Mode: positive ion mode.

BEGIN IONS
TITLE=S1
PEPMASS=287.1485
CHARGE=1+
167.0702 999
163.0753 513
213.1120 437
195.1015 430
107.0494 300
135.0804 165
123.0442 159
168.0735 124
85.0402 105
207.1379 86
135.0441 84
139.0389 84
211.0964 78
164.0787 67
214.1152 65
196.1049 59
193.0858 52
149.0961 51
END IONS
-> Likely formula C14H22O6 ([M+H]+, ion C14H23O6+). Confidence 0.88. Retention 125 s.
Possible structures for C14H22O6 [M+H]+ (probability): COc1cc(CCCO)cc(OC)c1OC(CO)CO, p=0.14; something else, p=0.86

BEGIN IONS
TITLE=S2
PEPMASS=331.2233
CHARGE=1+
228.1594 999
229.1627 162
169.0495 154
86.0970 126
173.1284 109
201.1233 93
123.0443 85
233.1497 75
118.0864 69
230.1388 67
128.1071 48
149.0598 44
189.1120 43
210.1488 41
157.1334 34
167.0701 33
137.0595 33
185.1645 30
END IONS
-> Ion formula probably C16H31N2O5+. This spectrum alone may not be enough to confirm it. Confidence 0.71. Retention 120 s.
Possible structures for C16H30N2O5 [M+H]+ (probability): NC(CCCCNC(=O)CCCCCCCCC(=O)O)C(=O)O (in silico), p=0.07; NCCCCC(NC(=O)CCCCCCCCC(=O)O)C(=O)O (in silico), p=0.05; something else, p=0.88

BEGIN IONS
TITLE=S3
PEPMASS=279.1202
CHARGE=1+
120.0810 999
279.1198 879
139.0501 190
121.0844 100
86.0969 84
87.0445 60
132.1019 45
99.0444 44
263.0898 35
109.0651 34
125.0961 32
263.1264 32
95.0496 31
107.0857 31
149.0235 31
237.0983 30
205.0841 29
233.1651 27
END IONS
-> Fragments with one fitting formula: 120.0810 C8H10N+, 87.0445 C4H7O2+, 86.0969 C5H12N+. Commonly read as 120.0810 (phenylalanine immonium), though other structures fit. Retention 123 s.

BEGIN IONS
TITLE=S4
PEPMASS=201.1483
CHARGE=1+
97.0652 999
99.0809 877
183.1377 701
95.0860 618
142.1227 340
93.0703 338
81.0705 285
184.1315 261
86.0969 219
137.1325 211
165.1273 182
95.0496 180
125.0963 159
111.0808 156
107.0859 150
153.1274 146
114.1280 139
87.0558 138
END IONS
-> Precursor loses H2O to 183.1377, 2 H2O to 165.1273, CH2O2 + H2O to 137.1325. Fragments with one fitting formula: 142.1227 C8H16NO+, 137.1325 C10H17+, 125.0963 C8H13O+, 111.0808 C7H11O+, 99.0809 C6H11O+, 97.0652 C6H9O+, 95.0860 C7H11+, 81.0705 C6H9+. Retention 118 s.

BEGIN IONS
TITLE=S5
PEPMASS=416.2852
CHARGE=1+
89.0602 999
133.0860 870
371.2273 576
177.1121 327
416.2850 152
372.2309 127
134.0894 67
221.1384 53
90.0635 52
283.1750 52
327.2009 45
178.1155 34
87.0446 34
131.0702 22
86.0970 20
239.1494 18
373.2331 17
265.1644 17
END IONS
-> Precursor loses C2H7N to 371.2273. Likely formula C18H38O9 ([M+NH4]+, ion C18H42NO9+). Class: Organooxygen compounds. Confidence 0.84. Retention 122 s.
Possible structures for C18H38O9 [M+NH4]+ (probability): 3,6,9,12,15,18,21,24-octaoxahexacosan-1-ol, CCOCCOCCOCCOCCOCCOCCOCCOCCO, p=0.41; something else, p=0.59

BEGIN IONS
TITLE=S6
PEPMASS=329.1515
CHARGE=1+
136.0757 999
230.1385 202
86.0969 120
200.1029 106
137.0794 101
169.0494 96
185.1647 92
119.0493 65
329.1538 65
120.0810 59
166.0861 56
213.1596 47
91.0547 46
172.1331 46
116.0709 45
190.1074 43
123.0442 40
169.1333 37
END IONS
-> Fragments with one fitting formula: 136.0757 C8H10NO+, 120.0810 C8H10N+, 86.0969 C5H12N+. Commonly read as 136.0757 (tyrosine immonium), though other structures fit. Retention 124 s.

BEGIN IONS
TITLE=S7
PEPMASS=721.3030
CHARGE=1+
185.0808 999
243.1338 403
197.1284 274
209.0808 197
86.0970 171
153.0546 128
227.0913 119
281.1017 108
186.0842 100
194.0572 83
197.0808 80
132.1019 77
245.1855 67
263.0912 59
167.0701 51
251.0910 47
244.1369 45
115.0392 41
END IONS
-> Fragments with one fitting formula: 153.0546 C8H9O3+, 132.1019 C6H14NO2+, 86.0970 C5H12N+. Commonly read as 86.0970 (leucine or isoleucine immonium), though other structures fit. Retention 113 s.

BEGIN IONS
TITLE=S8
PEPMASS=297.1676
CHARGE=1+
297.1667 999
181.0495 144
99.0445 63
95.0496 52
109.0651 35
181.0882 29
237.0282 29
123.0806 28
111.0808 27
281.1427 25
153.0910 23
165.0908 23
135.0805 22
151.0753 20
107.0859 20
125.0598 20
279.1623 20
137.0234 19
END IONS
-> Ion formula probably C14H26NaO5+. Confidence 0.68. Retention 129 s.

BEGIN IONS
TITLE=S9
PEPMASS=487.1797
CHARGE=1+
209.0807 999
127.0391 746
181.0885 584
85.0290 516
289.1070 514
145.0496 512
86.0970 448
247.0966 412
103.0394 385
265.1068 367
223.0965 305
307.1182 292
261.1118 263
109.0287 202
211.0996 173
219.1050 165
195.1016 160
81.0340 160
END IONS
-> Precursor loses C6H12O6 to 307.1182. Fragments with one fitting formula: 127.0391 C6H7O3+, 109.0287 C6H5O2+, 103.0394 C4H7O3+, 86.0970 C5H12N+, 85.0290 C4H5O2+, 81.0340 C5H5O+. Commonly read as 86.0970 (leucine or isoleucine immonium), though other structures fit. Retention 123 s.

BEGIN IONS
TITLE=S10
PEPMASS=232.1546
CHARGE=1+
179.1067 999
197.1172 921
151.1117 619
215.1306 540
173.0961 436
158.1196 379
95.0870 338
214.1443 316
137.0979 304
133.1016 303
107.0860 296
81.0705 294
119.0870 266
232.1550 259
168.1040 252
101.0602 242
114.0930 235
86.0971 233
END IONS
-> Precursor loses H2O to 214.1443, H2O + NH3 to 197.1172, C6H10O4 to 86.0971. Composition C11H22NO4+; not identified further. Retention 127 s.

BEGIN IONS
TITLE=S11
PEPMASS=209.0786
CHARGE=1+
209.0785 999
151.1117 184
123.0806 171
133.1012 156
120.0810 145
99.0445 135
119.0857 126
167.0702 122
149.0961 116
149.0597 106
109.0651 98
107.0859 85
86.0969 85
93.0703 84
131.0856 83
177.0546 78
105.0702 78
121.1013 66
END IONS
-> Fragments with one fitting formula: 123.0806 C8H11O+, 109.0651 C7H9O+, 107.0859 C8H11+, 99.0445 C5H7O2+, 93.0703 C7H9+. Retention 126 s.

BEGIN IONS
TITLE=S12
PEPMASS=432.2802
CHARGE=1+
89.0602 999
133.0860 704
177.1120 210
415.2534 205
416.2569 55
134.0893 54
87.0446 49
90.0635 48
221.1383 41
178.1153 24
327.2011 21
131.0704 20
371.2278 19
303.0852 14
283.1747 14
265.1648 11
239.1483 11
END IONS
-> Precursor loses NH3 to 415.2534. Likely Nonaethylene glycol, OCCOCCOCCOCCOCCOCCOCCOCCOCCO (C18H38O10, [M+NH4]+). Class: Organooxygen compounds. Confidence 0.88. Retention 129 s.
Possible structures for C18H38O10 [M+NH4]+ (probability): Nonaethylene glycol, OCCOCCOCCOCCOCCOCCOCCOCCOCCO, p=0.88; something else, p=0.12

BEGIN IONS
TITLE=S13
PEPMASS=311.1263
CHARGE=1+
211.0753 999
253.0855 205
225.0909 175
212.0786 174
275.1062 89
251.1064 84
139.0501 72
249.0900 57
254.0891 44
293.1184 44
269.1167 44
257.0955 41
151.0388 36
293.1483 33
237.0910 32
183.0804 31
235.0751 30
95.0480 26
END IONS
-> Formula candidates: C19H19O4+, score 0.64; C11H23N2O6S+, score 0.13; C14H20ClN4O2+, score 0.08. Retention 118 s.

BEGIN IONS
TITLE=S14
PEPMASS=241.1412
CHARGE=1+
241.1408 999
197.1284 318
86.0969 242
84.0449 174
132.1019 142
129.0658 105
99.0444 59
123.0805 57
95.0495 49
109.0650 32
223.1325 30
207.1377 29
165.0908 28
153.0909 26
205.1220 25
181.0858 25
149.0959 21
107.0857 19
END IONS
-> Fragments with one fitting formula: 132.1019 C6H14NO2+, 86.0969 C5H12N+. Commonly read as 86.0969 (leucine or isoleucine immonium), though other structures fit. Retention 115 s.

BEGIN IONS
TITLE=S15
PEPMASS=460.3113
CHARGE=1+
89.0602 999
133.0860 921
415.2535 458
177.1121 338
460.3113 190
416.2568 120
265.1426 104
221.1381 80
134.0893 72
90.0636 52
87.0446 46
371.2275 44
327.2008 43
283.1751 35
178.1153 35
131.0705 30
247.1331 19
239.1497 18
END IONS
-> Precursor loses C2H7N to 415.2535. Tentatively PEG-10EO, CCOCCOCCOCCOCCOCCOCCOCCOCCOCCO (C20H42O10, [M+NH4]+). Class: Organooxygen compounds. Confidence 0.55. Retention 129 s.
Possible structures for C20H42O10 [M+NH4]+ (probability): PEG-10EO, CCOCCOCCOCCOCCOCCOCCOCCOCCOCCO, p=0.55; something else, p=0.45

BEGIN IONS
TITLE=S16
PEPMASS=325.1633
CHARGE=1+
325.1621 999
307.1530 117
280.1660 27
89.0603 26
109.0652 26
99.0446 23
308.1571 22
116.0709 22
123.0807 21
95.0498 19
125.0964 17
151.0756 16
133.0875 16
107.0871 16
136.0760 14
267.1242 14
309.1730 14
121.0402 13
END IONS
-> Precursor loses H2O to 307.1530. Fragments with one fitting formula: 136.0760 C8H10NO+, 125.0964 C8H13O+, 123.0807 C8H11O+, 116.0709 C5H10NO2+, 109.0652 C7H9O+, 99.0446 C5H7O2+, 95.0498 C6H7O+, 89.0603 C4H9O2+. Commonly read as 89.0603 (polyethylene glycol unit), though other structures fit. Formula candidates: C11H26N4O5P+, score 0.15. Retention 119 s.

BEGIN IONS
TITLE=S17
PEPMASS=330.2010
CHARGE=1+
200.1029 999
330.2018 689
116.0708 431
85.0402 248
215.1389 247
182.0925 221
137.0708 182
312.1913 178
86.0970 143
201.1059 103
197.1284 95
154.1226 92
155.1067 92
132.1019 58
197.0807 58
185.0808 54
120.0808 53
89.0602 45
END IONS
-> Precursor loses H2O to 312.1913. Ion formula probably C15H28N3O5+. A better scan would help confirm this. Confidence 0.69. Retention 113 s.

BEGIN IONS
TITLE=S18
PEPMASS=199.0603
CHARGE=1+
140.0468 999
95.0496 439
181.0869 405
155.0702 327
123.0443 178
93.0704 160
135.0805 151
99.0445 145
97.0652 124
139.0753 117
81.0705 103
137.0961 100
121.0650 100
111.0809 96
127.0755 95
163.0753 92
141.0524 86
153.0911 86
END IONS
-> Precursor loses CO2 to 155.0702. [M+H]+ of C9H10O5; a weak lead is Syringic acid, COc1cc(C(=O)O)cc(OC)c1O or something close to it. Class: Benzene and substituted derivatives. Confidence 0.51. Retention 121 s.
Possible structures for C9H10O5 [M+H]+ (probability): Syringic acid, COc1cc(C(=O)O)cc(OC)c1O, p=0.32; 3-Hydroxy-4,5-dimethoxybenzoic acid, COc1cc(C(=O)O)cc(O)c1OC, p=0.16; something else, p=0.52

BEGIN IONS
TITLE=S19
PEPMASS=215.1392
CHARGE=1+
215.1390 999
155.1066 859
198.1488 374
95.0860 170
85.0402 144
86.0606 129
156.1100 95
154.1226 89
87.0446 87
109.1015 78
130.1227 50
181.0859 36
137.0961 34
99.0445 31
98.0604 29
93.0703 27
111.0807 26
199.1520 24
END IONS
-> [M+H]+ of C10H18N2O3; a weak lead is Dethiobiotin, CC1NC(=O)NC1CCCCCC(=O)O or something close to it. Confidence 0.54. Retention 118 s.
Possible structures for C10H18N2O3 [M+H]+ (probability): Dethiobiotin, CC1NC(=O)NC1CCCCCC(=O)O, p=0.31; something else, p=0.69

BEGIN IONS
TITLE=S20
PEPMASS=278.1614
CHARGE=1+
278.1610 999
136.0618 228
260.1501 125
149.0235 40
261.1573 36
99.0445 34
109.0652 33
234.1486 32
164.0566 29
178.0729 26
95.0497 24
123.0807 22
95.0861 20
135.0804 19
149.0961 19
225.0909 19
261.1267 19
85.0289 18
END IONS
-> Precursor loses H2O to 260.1501. Fragments with one fitting formula: 136.0618 C5H6N5+, 99.0445 C5H7O2+, 95.0861 C7H11+, 85.0289 C4H5O2+. Commonly read as 136.0618 (protonated adenine), though other structures fit. Formula candidates: C13H20N5O2+, score 0.86. Top candidate: [M+H]+ of C13H19N5O2. Retention 120 s.

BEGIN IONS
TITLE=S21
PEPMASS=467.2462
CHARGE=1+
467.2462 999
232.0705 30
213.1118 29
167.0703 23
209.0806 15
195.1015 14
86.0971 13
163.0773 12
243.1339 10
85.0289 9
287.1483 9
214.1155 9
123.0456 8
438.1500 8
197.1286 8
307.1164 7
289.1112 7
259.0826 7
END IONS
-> Fragments with one fitting formula: 86.0971 C5H12N+, 85.0289 C4H5O2+. Commonly read as 86.0971 (leucine or isoleucine immonium), though other structures fit. Retention 122 s.

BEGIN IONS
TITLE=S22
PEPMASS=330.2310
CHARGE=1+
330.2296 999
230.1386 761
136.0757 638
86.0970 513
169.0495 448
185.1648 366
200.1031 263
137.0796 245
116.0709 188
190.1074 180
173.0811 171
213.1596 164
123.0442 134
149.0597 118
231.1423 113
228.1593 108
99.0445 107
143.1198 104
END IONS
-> Fragments with one fitting formula: 123.0442 C7H7O2+, 116.0709 C5H10NO2+, 99.0445 C5H7O2+, 86.0970 C5H12N+. Commonly read as 86.0970 (leucine or isoleucine immonium), though other structures fit. Retention 123 s.

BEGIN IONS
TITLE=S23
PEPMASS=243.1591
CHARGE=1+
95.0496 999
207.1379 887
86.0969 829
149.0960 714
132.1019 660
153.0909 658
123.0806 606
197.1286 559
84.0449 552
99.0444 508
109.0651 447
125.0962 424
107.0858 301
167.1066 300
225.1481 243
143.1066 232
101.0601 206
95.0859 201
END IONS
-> Precursor loses H2O to 225.1481, 2 H2O to 207.1379. Fragments with one fitting formula: 143.1066 C8H15O2+, 125.0962 C8H13O+, 123.0806 C8H11O+, 109.0651 C7H9O+, 107.0858 C8H11+, 99.0444 C5H7O2+, 95.0496 C6H7O+, 86.0969 C5H12N+. Commonly read as 86.0969 (leucine or isoleucine immonium), though other structures fit. Retention 125 s.

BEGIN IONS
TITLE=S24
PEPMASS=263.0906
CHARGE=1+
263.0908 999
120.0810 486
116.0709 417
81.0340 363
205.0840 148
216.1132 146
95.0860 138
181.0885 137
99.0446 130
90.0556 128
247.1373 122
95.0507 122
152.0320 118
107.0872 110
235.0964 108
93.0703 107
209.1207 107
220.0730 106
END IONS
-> Precursor loses CO to 235.0964. Fragments with one fitting formula: 120.0810 C8H10N+, 116.0709 C5H10NO2+, 99.0446 C5H7O2+, 95.0860 C7H11+, 93.0703 C7H9+, 90.0556 C3H8NO2+, 81.0340 C5H5O+. Commonly read as 120.0810 (phenylalanine immonium), though other structures fit. Retention 113 s.

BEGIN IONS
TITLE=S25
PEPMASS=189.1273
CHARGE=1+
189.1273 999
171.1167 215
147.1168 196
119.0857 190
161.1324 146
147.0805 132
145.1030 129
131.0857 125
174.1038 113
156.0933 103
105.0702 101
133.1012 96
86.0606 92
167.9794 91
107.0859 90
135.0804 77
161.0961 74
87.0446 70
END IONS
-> Precursor loses H2O to 171.1167, CO to 161.1324, C2H2O to 147.1168, C3H6 to 147.0805. Fragments with one fitting formula: 171.1167 C13H15+, 161.1324 C12H17+, 147.1168 C11H15+, 133.1012 C10H13+, 131.0857 C10H11+, 119.0857 C9H11+, 107.0859 C8H11+, 105.0702 C8H9+. Retention 121 s.

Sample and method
Listed for the study as a whole: Homo sapiens, environmental samples
Instrument: Orbitrap (Q-Exactive)
Preparation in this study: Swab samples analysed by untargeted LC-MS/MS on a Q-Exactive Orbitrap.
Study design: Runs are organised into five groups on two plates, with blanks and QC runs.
Sample metadata: material: swab
MassIVE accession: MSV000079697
